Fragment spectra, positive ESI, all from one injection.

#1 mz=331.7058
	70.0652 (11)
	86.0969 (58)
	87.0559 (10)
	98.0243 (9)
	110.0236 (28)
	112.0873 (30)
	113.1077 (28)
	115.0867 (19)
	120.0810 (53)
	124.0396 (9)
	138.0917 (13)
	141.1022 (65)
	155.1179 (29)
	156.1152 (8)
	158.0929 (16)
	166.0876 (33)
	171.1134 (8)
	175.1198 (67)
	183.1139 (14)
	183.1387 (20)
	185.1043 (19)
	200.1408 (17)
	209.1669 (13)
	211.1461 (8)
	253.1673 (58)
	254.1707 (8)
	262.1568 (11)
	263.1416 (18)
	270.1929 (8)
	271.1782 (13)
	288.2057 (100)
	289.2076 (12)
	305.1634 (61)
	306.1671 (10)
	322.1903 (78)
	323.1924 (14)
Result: By mass alone: 115.0867 C5H11N2O+, 113.1077 C6H13N2+, 110.0236 C5H4NO2+, 98.0243 C4H4NO2+, 87.0559 C3H7N2O+, 86.0969 C5H12N+, 70.0652 C4H8N+. Often a marker: 86.0969 (leucine or isoleucine immonium); isomers are possible. No formula scored well. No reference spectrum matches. Eluted at 208 s.

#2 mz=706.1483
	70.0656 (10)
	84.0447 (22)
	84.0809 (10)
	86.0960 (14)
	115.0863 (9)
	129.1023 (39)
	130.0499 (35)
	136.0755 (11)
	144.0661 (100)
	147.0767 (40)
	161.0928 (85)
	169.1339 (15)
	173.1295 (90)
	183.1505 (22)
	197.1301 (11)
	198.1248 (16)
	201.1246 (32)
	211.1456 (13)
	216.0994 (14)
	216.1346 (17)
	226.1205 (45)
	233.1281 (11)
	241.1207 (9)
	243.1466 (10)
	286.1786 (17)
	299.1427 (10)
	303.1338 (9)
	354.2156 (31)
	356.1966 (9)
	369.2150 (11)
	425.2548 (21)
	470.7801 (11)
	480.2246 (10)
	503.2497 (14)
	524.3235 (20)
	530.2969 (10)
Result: By mass alone: 144.0661 C6H10NO3+, 130.0499 C5H8NO3+, 115.0863 C5H11N2O+, 86.0960 C5H12N+, 84.0809 C5H10N+, 84.0447 C4H6NO+, 70.0656 C4H8N+. Often a marker: 84.0447 (glutamate or glutamine fragment); isomers are possible. No formula scored well. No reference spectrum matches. Eluted at 209 s.

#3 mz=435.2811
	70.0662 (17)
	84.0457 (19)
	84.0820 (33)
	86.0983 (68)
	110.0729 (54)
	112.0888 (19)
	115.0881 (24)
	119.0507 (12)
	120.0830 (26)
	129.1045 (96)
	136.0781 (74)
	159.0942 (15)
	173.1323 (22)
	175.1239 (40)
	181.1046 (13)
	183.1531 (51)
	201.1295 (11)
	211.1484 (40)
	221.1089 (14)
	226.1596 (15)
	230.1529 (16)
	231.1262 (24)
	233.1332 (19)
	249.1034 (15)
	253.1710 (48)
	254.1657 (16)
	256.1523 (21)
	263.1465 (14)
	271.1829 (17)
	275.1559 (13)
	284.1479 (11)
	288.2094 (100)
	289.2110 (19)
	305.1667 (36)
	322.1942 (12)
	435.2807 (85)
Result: By mass alone: 173.1323 C13H17+, 70.0662 C4H8N+. Often a marker: 70.0662 (proline immonium); isomers are possible. No formula scored well. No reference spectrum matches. Eluted at 207 s.

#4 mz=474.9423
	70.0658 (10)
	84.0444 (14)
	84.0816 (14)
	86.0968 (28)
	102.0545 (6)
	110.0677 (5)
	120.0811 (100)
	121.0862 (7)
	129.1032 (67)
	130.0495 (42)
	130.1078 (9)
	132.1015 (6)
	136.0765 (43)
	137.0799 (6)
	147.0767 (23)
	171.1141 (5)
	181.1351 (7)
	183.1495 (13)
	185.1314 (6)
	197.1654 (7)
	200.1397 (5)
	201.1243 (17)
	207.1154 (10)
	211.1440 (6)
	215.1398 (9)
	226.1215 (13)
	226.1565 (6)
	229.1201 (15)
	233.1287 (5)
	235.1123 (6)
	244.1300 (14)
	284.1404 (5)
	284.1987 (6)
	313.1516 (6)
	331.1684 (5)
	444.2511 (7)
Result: By mass alone: 136.0765 C8H10NO+, 130.0495 C5H8NO3+, 129.1032 C6H13N2O+, 102.0545 C4H8NO2+, 86.0968 C5H12N+, 84.0816 C5H10N+, 84.0444 C4H6NO+, 70.0658 C4H8N+. Often a marker: 136.0765 (tyrosine immonium), 86.0968 (leucine or isoleucine immonium); isomers are possible. No formula scored well. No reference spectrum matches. Eluted at 209 s.

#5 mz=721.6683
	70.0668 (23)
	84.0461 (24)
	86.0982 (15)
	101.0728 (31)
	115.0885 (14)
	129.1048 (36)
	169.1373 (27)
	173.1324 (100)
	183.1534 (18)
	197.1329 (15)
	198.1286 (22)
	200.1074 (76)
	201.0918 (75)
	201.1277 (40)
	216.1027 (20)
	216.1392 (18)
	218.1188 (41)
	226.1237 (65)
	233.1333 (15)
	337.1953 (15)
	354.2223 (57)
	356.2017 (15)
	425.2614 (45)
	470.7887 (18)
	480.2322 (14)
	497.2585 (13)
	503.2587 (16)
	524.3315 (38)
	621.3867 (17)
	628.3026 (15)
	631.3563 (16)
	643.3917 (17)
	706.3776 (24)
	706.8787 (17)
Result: Ranked ion formulas (unconfirmed): C45H89N2O2S+ (57% of fragment height). Assuming C45H89N2O2S+: peaks explained: 216.1392 C14H18NO+, 201.1277 C14H17O+, 198.1286 C14H16N+, 197.1329 C15H17+, 173.1324 C13H17+. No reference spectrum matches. Eluted at 205 s.

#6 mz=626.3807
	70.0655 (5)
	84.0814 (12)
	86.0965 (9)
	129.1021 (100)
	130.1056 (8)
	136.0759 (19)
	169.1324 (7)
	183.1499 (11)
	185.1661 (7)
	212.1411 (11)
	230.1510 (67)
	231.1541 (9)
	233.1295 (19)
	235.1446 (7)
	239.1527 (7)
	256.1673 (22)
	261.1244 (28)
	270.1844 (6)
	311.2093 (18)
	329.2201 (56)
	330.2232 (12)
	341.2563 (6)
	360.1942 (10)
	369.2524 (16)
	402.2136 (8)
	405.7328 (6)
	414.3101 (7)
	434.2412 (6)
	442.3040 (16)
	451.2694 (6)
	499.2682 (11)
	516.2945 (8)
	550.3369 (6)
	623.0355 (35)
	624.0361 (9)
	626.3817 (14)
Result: By mass alone: 86.0965 C5H12N+, 84.0814 C5H10N+, 70.0655 C4H8N+. No formula scored well. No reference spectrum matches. Eluted at 211 s.

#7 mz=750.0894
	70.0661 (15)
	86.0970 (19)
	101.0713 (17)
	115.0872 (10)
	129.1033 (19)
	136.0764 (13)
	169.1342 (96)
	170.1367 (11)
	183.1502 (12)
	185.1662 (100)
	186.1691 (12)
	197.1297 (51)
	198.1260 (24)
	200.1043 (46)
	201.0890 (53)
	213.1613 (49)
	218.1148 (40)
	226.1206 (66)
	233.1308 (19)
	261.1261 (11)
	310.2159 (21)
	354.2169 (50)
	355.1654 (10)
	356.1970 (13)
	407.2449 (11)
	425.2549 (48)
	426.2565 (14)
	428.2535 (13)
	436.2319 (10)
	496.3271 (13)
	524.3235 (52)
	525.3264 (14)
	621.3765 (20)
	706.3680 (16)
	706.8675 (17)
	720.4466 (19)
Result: By mass alone: 169.1342 C9H17N2O+, 136.0764 C8H10NO+, 129.1033 C6H13N2O+, 115.0872 C5H11N2O+, 101.0713 C4H9N2O+, 86.0970 C5H12N+, 70.0661 C4H8N+. Often a marker: 86.0970 (leucine or isoleucine immonium), 70.0661 (proline immonium); isomers are possible. No formula scored well. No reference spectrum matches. Eluted at 209 s.

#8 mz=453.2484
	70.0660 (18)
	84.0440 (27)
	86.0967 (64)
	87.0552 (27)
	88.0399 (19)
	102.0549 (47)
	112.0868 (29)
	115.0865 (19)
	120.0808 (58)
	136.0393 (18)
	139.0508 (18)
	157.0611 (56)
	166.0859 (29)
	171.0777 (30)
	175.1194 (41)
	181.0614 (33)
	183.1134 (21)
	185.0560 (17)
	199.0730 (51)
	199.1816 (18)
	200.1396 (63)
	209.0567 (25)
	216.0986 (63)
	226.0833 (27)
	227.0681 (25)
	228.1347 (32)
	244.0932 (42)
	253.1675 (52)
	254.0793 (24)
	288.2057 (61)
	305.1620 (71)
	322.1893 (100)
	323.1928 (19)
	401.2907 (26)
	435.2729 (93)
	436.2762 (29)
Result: By mass alone: 115.0865 C5H11N2O+, 112.0868 C5H10N3+, 102.0549 C4H8NO2+, 88.0399 C3H6NO2+, 87.0552 C3H7N2O+, 86.0967 C5H12N+, 84.0440 C4H6NO+, 70.0660 C4H8N+. Often a marker: 86.0967 (leucine or isoleucine immonium), 84.0440 (glutamate or glutamine fragment), 70.0660 (proline immonium); isomers are possible. No formula scored well. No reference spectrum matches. Eluted at 212 s.

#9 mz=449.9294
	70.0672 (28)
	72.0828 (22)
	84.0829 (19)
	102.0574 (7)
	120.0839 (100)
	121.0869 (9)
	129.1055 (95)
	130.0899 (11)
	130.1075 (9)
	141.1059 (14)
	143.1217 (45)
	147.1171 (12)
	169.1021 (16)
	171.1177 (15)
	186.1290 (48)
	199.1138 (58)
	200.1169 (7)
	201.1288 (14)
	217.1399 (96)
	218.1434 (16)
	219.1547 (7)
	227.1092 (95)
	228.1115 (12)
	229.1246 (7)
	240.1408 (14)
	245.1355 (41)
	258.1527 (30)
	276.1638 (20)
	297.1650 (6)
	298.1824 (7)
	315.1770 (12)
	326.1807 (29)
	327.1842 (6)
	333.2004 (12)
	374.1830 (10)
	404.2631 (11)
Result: By mass alone: 171.1177 C13H15+, 169.1021 C13H13+, 147.1171 C11H15+. No formula scored well. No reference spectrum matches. Eluted at 205 s.

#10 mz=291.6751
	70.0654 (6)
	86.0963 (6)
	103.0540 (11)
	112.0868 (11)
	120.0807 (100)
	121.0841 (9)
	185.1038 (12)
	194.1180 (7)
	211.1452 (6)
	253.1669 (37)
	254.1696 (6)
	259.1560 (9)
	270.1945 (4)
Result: By mass alone: 86.0963 C5H12N+, 70.0654 C4H8N+. No formula scored well. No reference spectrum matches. Eluted at 213 s.

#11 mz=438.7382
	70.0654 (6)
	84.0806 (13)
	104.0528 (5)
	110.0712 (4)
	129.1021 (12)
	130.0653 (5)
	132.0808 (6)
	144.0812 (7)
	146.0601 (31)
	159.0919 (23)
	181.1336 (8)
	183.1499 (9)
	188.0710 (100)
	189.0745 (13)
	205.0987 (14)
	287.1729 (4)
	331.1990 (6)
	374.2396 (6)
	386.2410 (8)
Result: By mass alone: 159.0919 C10H11N2+, 144.0812 C10H10N+, 132.0808 C9H10N+, 84.0806 C5H10N+, 70.0654 C4H8N+. Often a marker: 159.0919 (tryptophan immonium); isomers are possible. No formula scored well. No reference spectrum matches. Eluted at 213 s.

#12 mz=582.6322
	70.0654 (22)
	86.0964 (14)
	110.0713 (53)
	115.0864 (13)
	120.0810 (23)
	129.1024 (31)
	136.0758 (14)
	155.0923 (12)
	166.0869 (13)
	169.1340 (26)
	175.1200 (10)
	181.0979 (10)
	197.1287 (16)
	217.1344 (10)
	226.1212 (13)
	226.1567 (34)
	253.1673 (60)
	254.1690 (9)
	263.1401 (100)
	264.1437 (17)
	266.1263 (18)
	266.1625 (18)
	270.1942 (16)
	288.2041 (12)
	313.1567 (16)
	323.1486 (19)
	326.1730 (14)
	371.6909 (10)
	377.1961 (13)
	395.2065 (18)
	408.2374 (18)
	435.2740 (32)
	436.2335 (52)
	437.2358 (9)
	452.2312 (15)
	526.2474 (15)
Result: By mass alone: 155.0923 C6H11N4O+, 115.0864 C5H11N2O+, 86.0964 C5H12N+, 70.0654 C4H8N+. Often a marker: 70.0654 (proline immonium); isomers are possible. No formula scored well. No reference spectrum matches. Eluted at 212 s.

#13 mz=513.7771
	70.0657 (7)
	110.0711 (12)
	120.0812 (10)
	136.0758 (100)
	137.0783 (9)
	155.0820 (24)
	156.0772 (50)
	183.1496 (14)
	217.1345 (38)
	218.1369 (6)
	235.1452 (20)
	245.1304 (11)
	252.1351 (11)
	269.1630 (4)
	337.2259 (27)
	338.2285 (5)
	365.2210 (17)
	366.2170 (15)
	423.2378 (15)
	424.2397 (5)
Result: By mass alone: 110.0711 C5H8N3+, 70.0657 C4H8N+. No formula scored well. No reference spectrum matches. Eluted at 212 s.

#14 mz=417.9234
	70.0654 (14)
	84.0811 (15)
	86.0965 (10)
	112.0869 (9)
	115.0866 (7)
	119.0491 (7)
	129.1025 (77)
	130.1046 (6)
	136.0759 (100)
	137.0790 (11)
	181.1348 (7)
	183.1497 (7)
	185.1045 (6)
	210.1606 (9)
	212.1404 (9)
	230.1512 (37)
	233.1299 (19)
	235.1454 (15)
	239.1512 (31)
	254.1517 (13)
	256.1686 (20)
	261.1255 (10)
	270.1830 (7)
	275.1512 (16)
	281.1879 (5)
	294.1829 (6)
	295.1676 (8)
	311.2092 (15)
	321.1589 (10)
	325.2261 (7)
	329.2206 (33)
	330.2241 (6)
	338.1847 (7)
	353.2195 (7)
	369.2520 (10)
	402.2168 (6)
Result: By mass alone: 115.0866 C5H11N2O+, 86.0965 C5H12N+, 84.0811 C5H10N+, 70.0654 C4H8N+. Often a marker: 84.0811 (lysine or pipecolate immonium); isomers are possible. No formula scored well. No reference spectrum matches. Eluted at 210 s.

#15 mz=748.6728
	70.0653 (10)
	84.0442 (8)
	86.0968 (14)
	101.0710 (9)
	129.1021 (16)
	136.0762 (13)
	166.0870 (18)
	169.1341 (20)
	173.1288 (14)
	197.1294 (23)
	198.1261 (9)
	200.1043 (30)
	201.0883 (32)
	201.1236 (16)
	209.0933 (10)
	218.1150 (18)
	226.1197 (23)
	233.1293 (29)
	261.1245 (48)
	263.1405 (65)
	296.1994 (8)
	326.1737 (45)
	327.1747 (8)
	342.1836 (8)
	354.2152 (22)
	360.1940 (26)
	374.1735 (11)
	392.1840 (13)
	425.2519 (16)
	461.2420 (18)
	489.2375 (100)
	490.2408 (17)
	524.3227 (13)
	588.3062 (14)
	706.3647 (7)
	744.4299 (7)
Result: By mass alone: 169.1341 C9H17N2O+, 136.0762 C8H10NO+, 101.0710 C4H9N2O+, 86.0968 C5H12N+, 84.0442 C4H6NO+, 70.0653 C4H8N+. No formula scored well. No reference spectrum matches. Eluted at 212 s.

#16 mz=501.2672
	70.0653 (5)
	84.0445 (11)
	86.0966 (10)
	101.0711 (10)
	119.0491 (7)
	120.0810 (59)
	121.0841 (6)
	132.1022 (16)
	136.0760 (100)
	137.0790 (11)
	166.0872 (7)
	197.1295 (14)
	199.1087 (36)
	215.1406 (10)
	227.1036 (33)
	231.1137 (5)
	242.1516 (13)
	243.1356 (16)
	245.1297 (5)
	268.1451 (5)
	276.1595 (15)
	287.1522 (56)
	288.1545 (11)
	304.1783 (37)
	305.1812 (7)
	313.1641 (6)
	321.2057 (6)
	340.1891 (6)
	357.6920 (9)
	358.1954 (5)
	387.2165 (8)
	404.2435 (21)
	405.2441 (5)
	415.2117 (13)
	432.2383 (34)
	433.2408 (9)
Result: By mass alone: 166.0872 C9H12NO2+, 132.1022 C6H14NO2+, 101.0711 C4H9N2O+, 86.0966 C5H12N+, 84.0445 C4H6NO+, 70.0653 C4H8N+. No formula scored well. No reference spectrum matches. Eluted at 210 s.

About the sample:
Organism or sample type: Mus musculus
Acquired on: impact
Study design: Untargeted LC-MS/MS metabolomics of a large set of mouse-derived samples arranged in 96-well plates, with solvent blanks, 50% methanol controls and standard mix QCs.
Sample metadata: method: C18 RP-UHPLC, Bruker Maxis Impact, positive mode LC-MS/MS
